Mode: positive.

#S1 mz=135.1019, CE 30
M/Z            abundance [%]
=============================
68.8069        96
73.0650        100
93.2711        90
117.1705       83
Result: Ion formula C6H15O3+; adduct and structure open. A better scan would help confirm this. Much of the strong signal is not assigned to this ion. Eluted at 171 s.

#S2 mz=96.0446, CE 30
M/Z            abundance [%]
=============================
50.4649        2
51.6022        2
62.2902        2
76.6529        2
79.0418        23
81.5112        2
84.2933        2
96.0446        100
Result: Ion C5H6NO+, likely [M+H]+ of C5H5NO; structure open. A better scan would help confirm this. (p = 0.71). Eluted at 171 s.
Ranked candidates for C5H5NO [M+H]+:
- Pyridine-N-oxide, [O-][n+]1ccccc1 (24%)
- other (76%)
Peak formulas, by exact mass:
- 79.0418 C5H5N+•
- 96.0446 precursor

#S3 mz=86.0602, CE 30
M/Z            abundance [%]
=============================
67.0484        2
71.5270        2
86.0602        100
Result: Ion formula C4H8NO+; adduct and structure open. May be an in-source fragment. Eluted at 174 s.

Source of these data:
Organism or sample type: Homo sapiens
Acquired on: Thermo Q Exactive Plus Orbitrap
Method: HILIC, positive mode
Time: time point 17
Material: jejunum lumen supernatant
Run details: factor: Time point 17
Data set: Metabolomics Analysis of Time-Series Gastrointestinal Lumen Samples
